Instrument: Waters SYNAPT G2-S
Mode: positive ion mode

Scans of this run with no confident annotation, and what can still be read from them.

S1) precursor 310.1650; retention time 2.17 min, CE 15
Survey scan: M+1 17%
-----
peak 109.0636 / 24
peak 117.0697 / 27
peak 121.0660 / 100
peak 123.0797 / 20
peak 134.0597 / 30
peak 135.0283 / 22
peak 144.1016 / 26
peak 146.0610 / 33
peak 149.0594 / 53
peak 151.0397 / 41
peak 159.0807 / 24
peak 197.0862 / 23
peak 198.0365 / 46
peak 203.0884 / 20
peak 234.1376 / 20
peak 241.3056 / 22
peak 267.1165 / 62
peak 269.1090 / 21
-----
Composition C16H24NO5+; not identified further. A better scan would help confirm this.

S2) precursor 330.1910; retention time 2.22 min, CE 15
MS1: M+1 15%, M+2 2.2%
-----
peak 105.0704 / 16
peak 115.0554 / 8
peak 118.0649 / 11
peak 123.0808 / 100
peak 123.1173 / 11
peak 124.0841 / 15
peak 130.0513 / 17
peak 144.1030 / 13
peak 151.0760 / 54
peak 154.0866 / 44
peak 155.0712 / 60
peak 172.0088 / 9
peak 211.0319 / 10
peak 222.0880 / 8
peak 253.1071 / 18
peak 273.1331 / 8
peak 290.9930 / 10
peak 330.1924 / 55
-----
Fragments: 155.0712 C8H11O3+, 151.0760 C9H11O2+, 123.0808 C8H11O+. Tentative composition C16H28NO6+. Confidence 0.78.

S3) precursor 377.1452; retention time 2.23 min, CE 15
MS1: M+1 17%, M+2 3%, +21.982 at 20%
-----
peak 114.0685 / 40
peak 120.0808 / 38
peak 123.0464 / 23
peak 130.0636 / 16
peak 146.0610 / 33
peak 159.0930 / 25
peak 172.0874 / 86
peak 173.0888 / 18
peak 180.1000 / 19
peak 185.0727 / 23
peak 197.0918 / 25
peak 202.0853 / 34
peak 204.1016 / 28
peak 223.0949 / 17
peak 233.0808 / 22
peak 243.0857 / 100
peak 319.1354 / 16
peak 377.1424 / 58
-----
Fragments: 243.0857 C11H15O6+, 204.1016 C12H14NO2+, 197.0918 C9H13N2O3+, 172.0874 C10H10N3+, 146.0610 C9H8NO+, 120.0808 C8H10N+. Tentatively Riboflavin, Cc1cc2nc3c(=O)[nH]c(=O)nc-3n(CC(O)C(O)C(O)CO)c2cc1C (C17H20N4O6, [M+H]+). Confidence 0.58.
Ranked candidates for C17H20N4O6 [M+H]+: 0.58 Riboflavin, Cc1cc2nc3c(=O)[nH]c(=O)nc-3n(CC(O)C(O)C(O)CO)c2cc1C; 0.09 Cc1ccc2c(nc3c(=O)[nH]c(=O)nc-3n2CC(O)C(O)C(O)CO)c1C; 0.33 other

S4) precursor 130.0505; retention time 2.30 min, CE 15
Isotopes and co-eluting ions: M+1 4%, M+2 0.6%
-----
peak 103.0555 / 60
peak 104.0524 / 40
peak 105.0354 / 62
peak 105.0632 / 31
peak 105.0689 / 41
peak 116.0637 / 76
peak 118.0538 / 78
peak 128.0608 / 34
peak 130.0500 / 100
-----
Tentative composition C5H8NO3+. A better scan would help confirm this. Some main peaks are unassigned, so the spectrum may be mixed.

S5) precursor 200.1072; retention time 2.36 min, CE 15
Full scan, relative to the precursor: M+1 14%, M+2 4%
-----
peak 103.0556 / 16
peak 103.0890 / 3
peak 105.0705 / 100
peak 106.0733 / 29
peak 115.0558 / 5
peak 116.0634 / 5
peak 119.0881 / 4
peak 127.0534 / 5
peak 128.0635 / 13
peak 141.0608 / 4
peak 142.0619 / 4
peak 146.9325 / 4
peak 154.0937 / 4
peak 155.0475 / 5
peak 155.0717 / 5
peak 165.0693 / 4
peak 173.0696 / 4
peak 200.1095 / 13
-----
Peaks explained: 165.0693 C13H9+, 127.0534 C10H7+, 105.0705 C8H9+, 103.0556 C8H7+. Tentative composition C13H14NO+. Confidence 0.70.

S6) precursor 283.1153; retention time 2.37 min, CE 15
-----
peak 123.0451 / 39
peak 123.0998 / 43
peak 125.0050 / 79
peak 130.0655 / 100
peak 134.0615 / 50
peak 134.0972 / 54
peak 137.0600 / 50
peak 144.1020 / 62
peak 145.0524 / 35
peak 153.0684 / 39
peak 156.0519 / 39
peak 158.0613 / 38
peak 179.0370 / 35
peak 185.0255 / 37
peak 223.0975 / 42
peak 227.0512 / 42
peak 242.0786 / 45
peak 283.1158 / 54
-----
By mass alone: 134.0972 C9H12N+, 130.0655 C9H8N+. Possible markers: 130.0655 (indole methylene).

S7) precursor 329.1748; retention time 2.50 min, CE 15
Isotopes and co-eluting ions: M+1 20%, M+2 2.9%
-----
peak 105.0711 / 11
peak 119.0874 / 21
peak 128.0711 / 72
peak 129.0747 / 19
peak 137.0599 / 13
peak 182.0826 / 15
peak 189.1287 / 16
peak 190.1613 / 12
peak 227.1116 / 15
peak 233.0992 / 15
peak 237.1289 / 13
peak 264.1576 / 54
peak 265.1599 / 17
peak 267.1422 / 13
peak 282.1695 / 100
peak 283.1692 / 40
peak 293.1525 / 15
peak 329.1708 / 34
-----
Precursor loses 2 H2O to 293.1525, CH2O2 to 283.1692. Main product ions: 293.1525 C20H21O2+, 283.1692 C19H23O2+, 189.1287 C13H17O+. Tentative composition C20H25O4+. Some main peaks are unassigned, so the spectrum may be mixed.

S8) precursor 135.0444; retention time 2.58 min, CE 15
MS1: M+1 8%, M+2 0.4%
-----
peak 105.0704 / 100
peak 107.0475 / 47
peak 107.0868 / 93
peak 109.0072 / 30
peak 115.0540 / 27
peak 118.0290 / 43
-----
Tentative composition C8H7O2+. A better scan would help confirm this. Some main peaks are unassigned, so the spectrum may be mixed.
